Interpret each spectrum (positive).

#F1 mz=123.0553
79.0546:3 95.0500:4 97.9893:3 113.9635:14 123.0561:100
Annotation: Ion C6H7N2O+, likely [M+H]+ of C6H6N2O; structure open. Retention 141 s.

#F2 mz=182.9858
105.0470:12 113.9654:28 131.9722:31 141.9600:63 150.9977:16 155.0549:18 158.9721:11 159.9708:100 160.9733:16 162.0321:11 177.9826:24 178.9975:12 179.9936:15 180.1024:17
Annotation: Reads as inorganic or metal-containing ion. Retention 146 s.

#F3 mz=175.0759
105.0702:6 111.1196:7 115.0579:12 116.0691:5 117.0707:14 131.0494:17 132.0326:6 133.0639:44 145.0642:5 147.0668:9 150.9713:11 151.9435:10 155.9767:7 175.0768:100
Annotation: Mass differences fit CH2O to 145.0642. Retention 147 s.

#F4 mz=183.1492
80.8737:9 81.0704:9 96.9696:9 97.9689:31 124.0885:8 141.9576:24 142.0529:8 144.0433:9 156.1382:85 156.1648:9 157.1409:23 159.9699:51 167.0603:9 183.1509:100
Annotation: Mass differences fit HCN to 156.1382. Retention 152 s.

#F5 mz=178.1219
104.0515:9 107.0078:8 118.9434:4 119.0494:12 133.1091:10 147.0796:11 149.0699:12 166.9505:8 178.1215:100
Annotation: Ion formula probably C11H16NO+. Retention 156 s.

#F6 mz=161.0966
91.0558:3 97.9711:4 98.0187:5 114.1269:5 122.9966:3 128.0639:11 128.8825:5 129.0705:100[C10H9+ (CH4O lost)] 130.0743:13 131.0860:36[C10H11+ (CH2O lost)] 132.0909:4 132.9669:5 161.0963:78[precursor]
Annotation: Ion formula probably C11H13O+. This spectrum alone may not be enough to confirm it. Retention 159 s.
Possible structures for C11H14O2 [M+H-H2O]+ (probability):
- 4-methoxy-1,2,3,4-tetrahydronaphthalen-1-ol, COC1CCC(O)c2ccccc21: 6%
- 1-(methoxymethyl)-2,3-dihydroinden-1-ol, COCC1(O)CCc2ccccc21: 4%
- other: 90%

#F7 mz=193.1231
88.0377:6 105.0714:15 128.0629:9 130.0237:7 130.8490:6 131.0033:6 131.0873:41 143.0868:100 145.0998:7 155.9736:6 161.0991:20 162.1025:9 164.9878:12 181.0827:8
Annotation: Ion formula probably C12H17O2+. This spectrum alone may not be enough to confirm it. Retention 161 s.

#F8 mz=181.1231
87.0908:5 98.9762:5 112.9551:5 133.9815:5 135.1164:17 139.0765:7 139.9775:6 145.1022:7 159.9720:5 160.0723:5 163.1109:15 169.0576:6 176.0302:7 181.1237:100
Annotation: Mass differences fit 2 H2O to 145.1022, C3H6 to 139.0765, CH2O2 to 135.1164. Retention 179 s.

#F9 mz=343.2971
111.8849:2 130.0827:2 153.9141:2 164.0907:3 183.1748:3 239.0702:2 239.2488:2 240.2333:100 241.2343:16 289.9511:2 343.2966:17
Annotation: The ion is C19H39N2O3+. This scan alone may not settle the call. Retention 183 s.

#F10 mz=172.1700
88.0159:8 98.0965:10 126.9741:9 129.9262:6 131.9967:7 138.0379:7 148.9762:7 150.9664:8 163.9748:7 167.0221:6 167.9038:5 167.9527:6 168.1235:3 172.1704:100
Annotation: Ion formula probably C10H22NO+. This scan alone may not settle the call. Retention 183 s.

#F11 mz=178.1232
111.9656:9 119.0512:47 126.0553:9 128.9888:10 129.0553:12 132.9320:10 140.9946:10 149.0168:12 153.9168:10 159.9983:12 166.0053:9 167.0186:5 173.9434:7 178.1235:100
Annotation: Ion formula probably C11H16NO+. This scan alone may not settle the call. Some main peaks are unassigned, so the spectrum may be mixed. Retention 189 s.

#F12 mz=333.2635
96.0867:9 113.1005:23 123.0526:10 139.0097:12 161.0845:10 165.1258:10[C11H17O+] 202.0148:14 219.9967:15 242.1986:12 261.2280:17 279.2298:100[C18H31O2+ (3 H2O lost)] 297.2415:29[C18H33O3+ (2 H2O lost)] 298.2473:19 313.0709:13
Annotation: Ion C18H37O5+, likely [M+H]+ of C18H36O5; structure open. Retention 191 s.
Possible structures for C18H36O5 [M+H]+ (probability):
- 9,10,12-trihydroxyoctadecanoic acid, CCCCCCC(O)CC(O)C(O)CCCCCCCC(=O)O: 13%
- 9,10,13-trihydroxystearic acid, CCCCCC(O)CCC(O)C(O)CCCCCCCC(=O)O: 11%
- Isophloionolic acid, O=C(O)CCCCCCCC(O)C(O)CCCCCCCCO: 10%
- 9,10,14-trihydroxyoctadecanoic acid, CCCCC(O)CCCC(O)C(O)CCCCCCCC(=O)O: 3%
- other: 63%

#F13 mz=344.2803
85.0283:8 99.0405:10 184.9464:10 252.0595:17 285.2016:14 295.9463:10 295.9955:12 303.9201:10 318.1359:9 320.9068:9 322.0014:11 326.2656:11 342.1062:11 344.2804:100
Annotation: Ion formula probably C19H38NO4+. Retention 198 s.

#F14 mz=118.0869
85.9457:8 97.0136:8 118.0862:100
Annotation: Ion formula probably C5H12NO2+. Retention 205 s.

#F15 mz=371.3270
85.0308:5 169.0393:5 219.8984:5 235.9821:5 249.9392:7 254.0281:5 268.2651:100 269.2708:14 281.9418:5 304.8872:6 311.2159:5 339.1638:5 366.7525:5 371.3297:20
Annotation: Ion formula probably C21H43N2O3+. This scan alone may not settle the call. Retention 212 s.

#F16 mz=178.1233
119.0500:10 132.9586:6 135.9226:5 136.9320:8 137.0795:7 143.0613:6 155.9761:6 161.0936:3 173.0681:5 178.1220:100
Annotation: Ion formula probably C11H16NO+. This scan alone may not settle the call. Retention 223 s.

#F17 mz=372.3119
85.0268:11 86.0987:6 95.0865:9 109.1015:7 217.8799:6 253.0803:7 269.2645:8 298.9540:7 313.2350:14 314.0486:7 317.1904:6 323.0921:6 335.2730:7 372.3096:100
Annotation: Ion formula probably C21H42NO4+. Retention 235 s.

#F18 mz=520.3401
104.1090:11 124.9998:2 166.0625:3[C5H13NO3P+] 184.0743:58[C12H10NO+] 185.0784:6 195.0666:3 228.9785:2 406.0631:3 418.9775:2 481.2258:2 485.7447:2 486.5319:3 502.3157:2 520.3392:100[precursor]
Annotation: A weak lead: LPC 18:2, C26H50NO7P, [M+H]+. Retention 247 s.

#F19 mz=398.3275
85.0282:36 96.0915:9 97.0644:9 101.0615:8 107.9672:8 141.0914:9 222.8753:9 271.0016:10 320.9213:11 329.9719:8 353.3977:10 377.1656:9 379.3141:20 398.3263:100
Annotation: Ion formula probably C23H44NO4+. Retention 251 s.

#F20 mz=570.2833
88.0403:44 106.0495:34[C3H8NO3+] 155.0116:13 169.1000:12[C13H13+] 173.0227:13 184.0715:21[C5H15NO4P+] 293.2240:10 385.2739:67[C25H37O3+] 386.2768:17 398.2690:12[C25H36NO3+] 552.2684:35[C28H43NO8P+ (H2O lost)] 553.2756:14[C28H44NO8P+•] 568.3370:36 570.2802:100[precursor]
Annotation: Likely the lipid LPS 22:6 (C28H44NO9P, [M+H]+). Retention 253 s.

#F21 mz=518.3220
97.0725:5 104.1074:20[C5H14NO+] 219.2155:6 271.1649:6 313.2720:8[C19H37O3+] 324.7857:5 354.9511:5 453.0076:5 459.2482:52[C21H41NaO7P+ (C3H9N lost)] 460.2587:19 485.7760:7 515.3201:17 515.8188:8 518.3234:100[precursor]
Annotation: A weak lead: LPC 16:0, C24H50NO7P, [M+Na]+. Retention 263 s.

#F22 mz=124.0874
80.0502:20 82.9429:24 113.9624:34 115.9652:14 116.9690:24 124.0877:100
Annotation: Ion formula probably C6H10N3+. This spectrum alone may not be enough to confirm it. Retention 279 s.

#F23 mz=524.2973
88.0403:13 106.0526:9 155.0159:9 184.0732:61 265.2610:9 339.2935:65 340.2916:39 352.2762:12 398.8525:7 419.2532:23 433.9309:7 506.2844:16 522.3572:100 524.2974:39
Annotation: Ion formula probably C24H47NO9P+. This scan alone may not settle the call. Retention 285 s.

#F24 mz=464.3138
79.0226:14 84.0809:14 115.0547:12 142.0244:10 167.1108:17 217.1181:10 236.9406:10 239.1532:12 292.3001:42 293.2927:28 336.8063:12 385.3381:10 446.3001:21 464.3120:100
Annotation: The ion is C23H47NO6P+. This scan alone may not settle the call. Retention 289 s.

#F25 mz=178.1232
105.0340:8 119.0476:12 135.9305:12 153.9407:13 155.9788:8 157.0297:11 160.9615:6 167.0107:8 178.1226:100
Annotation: The ion is C11H16NO+. This scan alone may not settle the call. Retention 291 s.

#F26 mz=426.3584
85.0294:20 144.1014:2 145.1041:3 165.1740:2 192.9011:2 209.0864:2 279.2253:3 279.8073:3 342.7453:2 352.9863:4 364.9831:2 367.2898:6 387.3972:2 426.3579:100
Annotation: The ion is C25H48NO4+. Retention 306 s.

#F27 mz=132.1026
86.0967:66[C5H12N+ (CH2O2 lost)] 87.1050:9 89.0653:10 97.0092:15 98.0106:7 100.0759:9[C5H10NO+ (CH4O lost)] 110.0297:10 114.9635:5 115.9667:7 121.9671:6 130.0989:9 132.1020:100[precursor]
Annotation: Ion C6H14NO2+, likely [M+H]+ of C6H13NO2; structure open. Retention 309 s.
Possible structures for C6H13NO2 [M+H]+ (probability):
- Leucine, CC(C)CC(N)C(=O)O: 38%
- other: 62%

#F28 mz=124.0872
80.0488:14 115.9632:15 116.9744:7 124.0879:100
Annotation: Ion C6H10N3+, likely [M+H]+ of C6H9N3; structure open. Retention 331 s.

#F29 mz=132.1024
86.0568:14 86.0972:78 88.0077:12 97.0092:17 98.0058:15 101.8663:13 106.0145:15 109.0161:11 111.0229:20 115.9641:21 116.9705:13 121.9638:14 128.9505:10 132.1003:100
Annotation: Ion C6H14NO2+, likely [M+H]+ of C6H13NO2; structure open. Retention 342 s.

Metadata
Species: Mus musculus
Instrument: Bruker impact HD (Q-TOF)
Study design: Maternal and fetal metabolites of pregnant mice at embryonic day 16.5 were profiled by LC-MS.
Time: embryonic day 16.5
Project: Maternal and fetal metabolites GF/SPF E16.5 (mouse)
Tags: Fetomaternal, Germ-Free, Pregnancy, Microbiome
